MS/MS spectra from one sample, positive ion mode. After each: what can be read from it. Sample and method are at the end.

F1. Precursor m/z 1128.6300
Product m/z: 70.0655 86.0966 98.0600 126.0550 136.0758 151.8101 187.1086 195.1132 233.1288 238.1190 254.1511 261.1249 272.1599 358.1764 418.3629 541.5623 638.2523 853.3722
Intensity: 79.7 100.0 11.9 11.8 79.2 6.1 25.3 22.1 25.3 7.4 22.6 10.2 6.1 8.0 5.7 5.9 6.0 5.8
Fragments with one fitting formula: 136.0758 C8H10NO+, 126.0550 C6H8NO2+, 98.0600 C5H8NO+, 86.0966 C5H12N+, 70.0655 C4H8N+. Often a marker: 136.0758 (tyrosine immonium), 86.0966 (leucine or isoleucine immonium), 70.0655 (proline immonium); isomers are possible. RT = 3.8 min

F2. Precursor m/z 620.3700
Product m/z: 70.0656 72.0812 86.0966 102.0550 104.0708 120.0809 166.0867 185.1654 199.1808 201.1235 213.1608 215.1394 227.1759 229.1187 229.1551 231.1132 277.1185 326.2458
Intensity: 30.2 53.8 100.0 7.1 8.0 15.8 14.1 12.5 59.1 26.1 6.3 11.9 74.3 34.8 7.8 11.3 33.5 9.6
Fragments with one fitting formula: 120.0809 C8H10N+, 104.0708 C4H10NO2+, 102.0550 C4H8NO2+, 86.0966 C5H12N+, 72.0812 C4H10N+, 70.0656 C4H8N+. Often a marker: 120.0809 (phenylalanine immonium), 86.0966 (leucine or isoleucine immonium), 70.0656 (proline immonium); isomers are possible. Tentative formulas, best first: C36H50N3O6+ 0.23. RT = 3.7 min

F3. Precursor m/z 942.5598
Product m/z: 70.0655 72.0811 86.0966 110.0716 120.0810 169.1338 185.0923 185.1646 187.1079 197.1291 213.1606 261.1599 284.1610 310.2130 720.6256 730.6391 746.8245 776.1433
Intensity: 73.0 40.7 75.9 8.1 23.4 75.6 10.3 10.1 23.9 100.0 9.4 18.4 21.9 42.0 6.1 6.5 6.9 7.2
Fragments with one fitting formula: 169.1338 C9H17N2O+, 120.0810 C8H10N+, 110.0716 C5H8N3+, 86.0966 C5H12N+, 72.0811 C4H10N+, 70.0655 C4H8N+. Often a marker: 120.0810 (phenylalanine immonium), 86.0966 (leucine or isoleucine immonium), 70.0655 (proline immonium); isomers are possible. RT = 3.8 min

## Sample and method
Organism or sample type: Mus musculus
Instrument: Q Exactive
Study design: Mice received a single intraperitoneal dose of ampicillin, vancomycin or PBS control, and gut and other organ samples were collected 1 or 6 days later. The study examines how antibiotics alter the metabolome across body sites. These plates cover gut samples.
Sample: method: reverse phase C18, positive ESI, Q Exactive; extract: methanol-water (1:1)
Data set: ABX 3D Mouse Plates 1-16
Tags: 3DMouse
Accession: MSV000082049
